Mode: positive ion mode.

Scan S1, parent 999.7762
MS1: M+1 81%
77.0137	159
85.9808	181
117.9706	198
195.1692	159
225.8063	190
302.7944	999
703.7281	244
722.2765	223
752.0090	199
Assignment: Ion formula probably C63H108KO6+. This ion alone may not settle the call. Much of the strong signal is not assigned to this ion. RT 20.6 min. CE 30.

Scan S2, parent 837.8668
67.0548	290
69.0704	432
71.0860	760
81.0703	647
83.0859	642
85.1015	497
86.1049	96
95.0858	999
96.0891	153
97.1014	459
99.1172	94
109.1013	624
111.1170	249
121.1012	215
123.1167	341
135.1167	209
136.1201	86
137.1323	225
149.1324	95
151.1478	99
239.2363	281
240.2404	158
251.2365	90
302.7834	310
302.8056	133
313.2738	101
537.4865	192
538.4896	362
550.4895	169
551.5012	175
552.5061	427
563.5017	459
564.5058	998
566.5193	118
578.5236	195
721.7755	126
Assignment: Unknown. The spectrum may be mixed. RT 20.5 min. CE 30.

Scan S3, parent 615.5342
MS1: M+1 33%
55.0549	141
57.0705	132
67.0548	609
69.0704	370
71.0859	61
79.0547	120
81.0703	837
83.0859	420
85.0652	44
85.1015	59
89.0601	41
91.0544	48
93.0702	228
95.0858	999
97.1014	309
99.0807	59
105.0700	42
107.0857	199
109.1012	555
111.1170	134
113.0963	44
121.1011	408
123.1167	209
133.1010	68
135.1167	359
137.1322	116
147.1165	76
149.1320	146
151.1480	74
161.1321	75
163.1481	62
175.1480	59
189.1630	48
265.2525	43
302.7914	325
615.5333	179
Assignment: Ion formula probably C40H71O4+. Class: Glycerolipids. Confidence 0.85. RT 20.5 min. CE 30.
Annotated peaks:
55.0549 C4H7+
57.0705 C4H9+
67.0548 C5H7+
69.0704 C5H9+
71.0859 C5H11+
79.0547 C6H7+
81.0703 C6H9+
83.0859 C6H11+
85.0652 C5H9O+
85.1015 C6H13+
91.0544 C7H7+
93.0702 C7H9+
95.0858 C7H11+
97.1014 C7H13+
99.0807 C6H11O+
105.0700 C8H9+
107.0857 C8H11+
109.1012 C8H13+
111.1170 C8H15+
113.0963 C7H13O+
121.1011 C9H13+
123.1167 C9H15+
133.1010 C10H13+
135.1167 C10H15+
137.1322 C10H17+
147.1165 C11H15+
149.1320 C11H17+
151.1480 C11H19+
161.1321 C12H17+
163.1481 C12H19+
175.1480 C13H19+
265.2525 C18H33O+
615.5333 C40H71O4+ precursor

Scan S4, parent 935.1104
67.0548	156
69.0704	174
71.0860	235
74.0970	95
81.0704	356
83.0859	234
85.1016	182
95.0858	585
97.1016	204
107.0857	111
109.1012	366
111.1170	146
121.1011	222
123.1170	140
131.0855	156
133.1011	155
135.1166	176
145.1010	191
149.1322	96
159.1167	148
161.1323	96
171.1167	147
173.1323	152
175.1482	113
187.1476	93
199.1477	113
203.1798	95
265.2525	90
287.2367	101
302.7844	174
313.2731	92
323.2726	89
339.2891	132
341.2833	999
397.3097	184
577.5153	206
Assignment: Unknown. RT 20.6 min. CE 30.

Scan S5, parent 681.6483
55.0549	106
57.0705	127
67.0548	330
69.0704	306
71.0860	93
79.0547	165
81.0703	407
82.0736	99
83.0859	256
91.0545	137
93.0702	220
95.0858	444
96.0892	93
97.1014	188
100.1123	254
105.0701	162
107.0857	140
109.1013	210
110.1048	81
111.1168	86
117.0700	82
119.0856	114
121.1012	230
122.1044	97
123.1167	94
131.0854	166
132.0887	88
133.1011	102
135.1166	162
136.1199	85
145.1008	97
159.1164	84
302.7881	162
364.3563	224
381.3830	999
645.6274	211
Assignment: Ion formula probably C42H85N2O4+. Confidence 0.54. The spectrum may be mixed. RT 20.6 min. CE 30.
Annotated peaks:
55.0549 C4H7+
57.0705 C4H9+
67.0548 C5H7+
69.0704 C5H9+
71.0860 C5H11+
79.0547 C6H7+
81.0703 C6H9+
83.0859 C6H11+
91.0545 C7H7+
93.0702 C7H9+
95.0858 C7H11+
97.1014 C7H13+
100.1123 C6H14N+
105.0701 C8H9+
107.0857 C8H11+
109.1013 C8H13+
111.1168 C8H15+
117.0700 C9H9+
119.0856 C9H11+
121.1012 C9H13+
123.1167 C9H15+
131.0854 C10H11+
133.1011 C10H13+
135.1166 C10H15+
145.1008 C11H13+
159.1164 C12H15+

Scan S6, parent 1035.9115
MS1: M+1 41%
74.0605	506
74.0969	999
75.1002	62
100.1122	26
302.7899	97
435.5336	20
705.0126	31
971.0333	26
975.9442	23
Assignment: No confident match or formula. RT 20.6 min. CE 30.

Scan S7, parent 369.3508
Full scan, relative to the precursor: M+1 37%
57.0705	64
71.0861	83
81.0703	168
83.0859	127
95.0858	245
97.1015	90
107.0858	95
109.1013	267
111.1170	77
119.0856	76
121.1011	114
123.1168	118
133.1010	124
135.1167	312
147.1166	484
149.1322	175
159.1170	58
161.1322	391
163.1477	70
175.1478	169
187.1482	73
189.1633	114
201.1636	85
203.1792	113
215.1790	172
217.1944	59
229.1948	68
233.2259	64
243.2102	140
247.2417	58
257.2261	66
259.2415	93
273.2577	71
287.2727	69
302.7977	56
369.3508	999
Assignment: Tentatively 5-beta-cholestan-3-beta,6-beta-diol, CC(C)CCCC(C)C1CCC2C3CC(O)C4CC(O)CCC4(C)C3CCC12C or a related isomer (C27H48O2, [M+H-2H2O]+). Class: Steroids and steroid derivatives. Confidence 0.68. RT 20.6 min. CE 30.
Candidates, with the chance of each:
Cholesterol, CC(C)CCCC(C)C1CCC2C3CC=C4CC(O)CCC4(C)C3CCC12C as [M+H-H2O]+ (0.30)
5-beta-cholestan-3-beta,6-beta-diol, CC(C)CCCC(C)C1CCC2C3CC(O)C4CC(O)CCC4(C)C3CCC12C as [M+H-2H2O]+ (0.05)
other (0.65)
Annotated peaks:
57.0705 C4H9+
71.0861 C5H11+
81.0703 C6H9+
83.0859 C6H11+
95.0858 C7H11+
97.1015 C7H13+
107.0858 C8H11+
109.1013 C8H13+
111.1170 C8H15+
119.0856 C9H11+
121.1011 C9H13+
123.1168 C9H15+
133.1010 C10H13+
135.1167 C10H15+
147.1166 C11H15+
149.1322 C11H17+
159.1170 C12H15+
161.1322 C12H17+
163.1477 C12H19+
175.1478 C13H19+
187.1482 C14H19+
189.1633 C14H21+
201.1636 C15H21+
203.1792 C15H23+
215.1790 C16H23+
229.1948 C17H25+
247.2417 C18H31+
257.2261 C19H29+
273.2577 C20H33+ loss of C7H12
369.3508 C27H45+ precursor

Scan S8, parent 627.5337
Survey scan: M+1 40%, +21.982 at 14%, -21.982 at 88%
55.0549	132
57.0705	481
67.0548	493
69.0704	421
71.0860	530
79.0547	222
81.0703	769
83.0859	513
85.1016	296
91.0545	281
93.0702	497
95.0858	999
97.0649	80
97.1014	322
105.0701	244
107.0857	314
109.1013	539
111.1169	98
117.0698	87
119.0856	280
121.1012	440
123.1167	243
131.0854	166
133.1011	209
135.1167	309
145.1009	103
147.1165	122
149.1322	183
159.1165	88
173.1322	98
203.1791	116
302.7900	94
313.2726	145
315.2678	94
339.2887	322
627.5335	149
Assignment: Ion formula probably C41H71O4+. Class: Glycerolipids. Confidence 0.87. RT 20.5 min. CE 30.
Annotated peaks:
55.0549 C4H7+
57.0705 C4H9+
67.0548 C5H7+
69.0704 C5H9+
71.0860 C5H11+
79.0547 C6H7+
81.0703 C6H9+
83.0859 C6H11+
85.1016 C6H13+
91.0545 C7H7+
93.0702 C7H9+
95.0858 C7H11+
97.0649 C6H9O+
97.1014 C7H13+
105.0701 C8H9+
107.0857 C8H11+
109.1013 C8H13+
111.1169 C8H15+
117.0698 C9H9+
119.0856 C9H11+
121.1012 C9H13+
123.1167 C9H15+
131.0854 C10H11+
133.1011 C10H13+
135.1167 C10H15+
145.1009 C11H13+
147.1165 C11H15+
149.1322 C11H17+
159.1165 C12H15+
173.1322 C13H17+
203.1791 C15H23+
627.5335 C41H71O4+ precursor

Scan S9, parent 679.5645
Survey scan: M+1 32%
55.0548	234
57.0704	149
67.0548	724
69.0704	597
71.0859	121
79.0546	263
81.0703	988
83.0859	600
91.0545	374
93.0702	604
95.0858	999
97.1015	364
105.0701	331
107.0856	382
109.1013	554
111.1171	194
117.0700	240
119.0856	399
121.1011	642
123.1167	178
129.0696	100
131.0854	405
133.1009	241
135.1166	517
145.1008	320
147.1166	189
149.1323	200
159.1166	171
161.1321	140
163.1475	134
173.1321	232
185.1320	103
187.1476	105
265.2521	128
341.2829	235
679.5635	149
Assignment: Likely formula C45H76O5 ([M+H-H2O]+, ion C45H75O4+). Confidence 0.79. RT 20.5 min. CE 30.
Annotated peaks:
55.0548 C4H7+
57.0704 C4H9+
67.0548 C5H7+
69.0704 C5H9+
71.0859 C5H11+
79.0546 C6H7+
81.0703 C6H9+
83.0859 C6H11+
91.0545 C7H7+
93.0702 C7H9+
95.0858 C7H11+
97.1015 C7H13+
105.0701 C8H9+
107.0856 C8H11+
109.1013 C8H13+
111.1171 C8H15+
117.0700 C9H9+
119.0856 C9H11+
121.1011 C9H13+
123.1167 C9H15+
129.0696 C10H9+
131.0854 C10H11+
133.1009 C10H13+
135.1166 C10H15+
145.1008 C11H13+
147.1166 C11H15+
149.1323 C11H17+
159.1166 C12H15+
161.1321 C12H17+
163.1475 C12H19+
173.1321 C13H17+
185.1320 C14H17+
187.1476 C14H19+
679.5635 C45H75O4+ precursor

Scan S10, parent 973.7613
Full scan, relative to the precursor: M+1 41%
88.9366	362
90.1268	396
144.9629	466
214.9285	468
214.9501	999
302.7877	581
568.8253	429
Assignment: The ion is C61H106KO6+. This ion alone may not settle the call. Much of the strong signal is not assigned to this ion. RT 20.6 min. CE 30.

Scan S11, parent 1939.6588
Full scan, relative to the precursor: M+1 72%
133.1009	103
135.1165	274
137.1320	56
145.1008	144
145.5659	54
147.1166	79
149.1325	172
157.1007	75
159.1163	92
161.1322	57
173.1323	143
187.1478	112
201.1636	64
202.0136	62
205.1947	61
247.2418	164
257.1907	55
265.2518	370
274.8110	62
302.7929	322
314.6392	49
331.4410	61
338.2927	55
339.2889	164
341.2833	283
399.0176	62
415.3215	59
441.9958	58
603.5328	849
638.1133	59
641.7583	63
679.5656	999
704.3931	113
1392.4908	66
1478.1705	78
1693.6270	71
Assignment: The ion is C126H220NO12+. This ion alone may not settle the call. Much of the strong signal is not assigned to this ion. RT 20.6 min. CE 30.

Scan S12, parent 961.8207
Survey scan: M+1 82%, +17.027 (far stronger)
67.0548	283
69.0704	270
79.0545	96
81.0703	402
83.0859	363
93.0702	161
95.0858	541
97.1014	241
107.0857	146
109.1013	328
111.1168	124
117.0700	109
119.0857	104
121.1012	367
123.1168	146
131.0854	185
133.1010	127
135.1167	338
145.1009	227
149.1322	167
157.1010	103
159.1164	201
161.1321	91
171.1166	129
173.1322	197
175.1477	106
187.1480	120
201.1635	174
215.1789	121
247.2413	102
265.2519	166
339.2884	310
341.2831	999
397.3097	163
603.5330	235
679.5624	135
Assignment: The ion is C63H109O6+. Class: Glycerolipids. This ion alone may not settle the call. Confidence 0.98. RT 20.5 min. CE 30.
Annotated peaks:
67.0548 C5H7+
69.0704 C5H9+
79.0545 C6H7+
81.0703 C6H9+
83.0859 C6H11+
93.0702 C7H9+
95.0858 C7H11+
97.1014 C7H13+
107.0857 C8H11+
109.1013 C8H13+
111.1168 C8H15+
117.0700 C9H9+
119.0857 C9H11+
121.1012 C9H13+
123.1168 C9H15+
131.0854 C10H11+
133.1010 C10H13+
135.1167 C10H15+
145.1009 C11H13+
149.1322 C11H17+
157.1010 C12H13+
159.1164 C12H15+
161.1321 C12H17+
171.1166 C13H15+
173.1322 C13H17+
175.1477 C13H19+
187.1480 C14H19+
201.1635 C15H21+

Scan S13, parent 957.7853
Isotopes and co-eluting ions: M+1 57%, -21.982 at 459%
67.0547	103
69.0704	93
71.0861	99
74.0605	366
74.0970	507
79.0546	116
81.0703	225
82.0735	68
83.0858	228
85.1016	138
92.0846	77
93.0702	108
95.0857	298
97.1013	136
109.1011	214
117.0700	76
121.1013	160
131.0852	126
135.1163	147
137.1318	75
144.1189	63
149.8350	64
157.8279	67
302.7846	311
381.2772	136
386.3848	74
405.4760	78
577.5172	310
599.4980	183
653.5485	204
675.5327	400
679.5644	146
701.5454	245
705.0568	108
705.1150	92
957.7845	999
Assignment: Unassigned. RT 20.6 min. CE 30.

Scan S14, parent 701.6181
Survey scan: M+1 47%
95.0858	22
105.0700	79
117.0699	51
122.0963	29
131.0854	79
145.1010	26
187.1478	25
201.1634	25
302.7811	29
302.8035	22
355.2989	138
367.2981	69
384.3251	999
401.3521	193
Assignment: Ion formula probably C44H81N2O4+. Class: Fatty Acyls. Confidence 0.67. RT 20.6 min. CE 30.
Candidates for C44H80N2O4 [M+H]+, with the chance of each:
CCCCCCC(O)CCCCCCCCCCC(=O)NCc1cccc(CNC(=O)CCCCCCCCCCC(O)CCCCCC)c1 (0.51)
other (0.49)
Annotated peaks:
105.0700 C8H9+
117.0699 C9H9+
131.0854 C10H11+

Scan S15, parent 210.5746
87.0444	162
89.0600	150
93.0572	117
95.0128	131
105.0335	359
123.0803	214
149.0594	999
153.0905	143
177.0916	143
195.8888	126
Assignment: Unknown. The spectrum may be mixed. RT 20.6 min. CE 30.

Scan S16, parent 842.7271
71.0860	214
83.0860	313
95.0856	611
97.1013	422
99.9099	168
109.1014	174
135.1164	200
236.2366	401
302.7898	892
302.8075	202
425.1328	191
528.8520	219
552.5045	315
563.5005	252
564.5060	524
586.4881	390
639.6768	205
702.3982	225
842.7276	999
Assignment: No confident match or formula. RT 20.5 min. CE 30.

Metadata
Instrument: Thermo Q Exactive HF-X Orbitrap
Preparation in this study: Cells treated 24 h, MTBE/methanol lipid extraction with SPLASH LIPIDOMIX internal standard; reversed phase C30 LC, Q Exactive HF-X, polarity switching, MS 200-1400 m/z.
Method: data-dependent MS2, positive mode
Run type: pooled QC
Run details: chromatography: Reversed phase; Thermo Accucore C30 (150 x 2.1mm,2.6um); material: Hep3B Cells
Dataset: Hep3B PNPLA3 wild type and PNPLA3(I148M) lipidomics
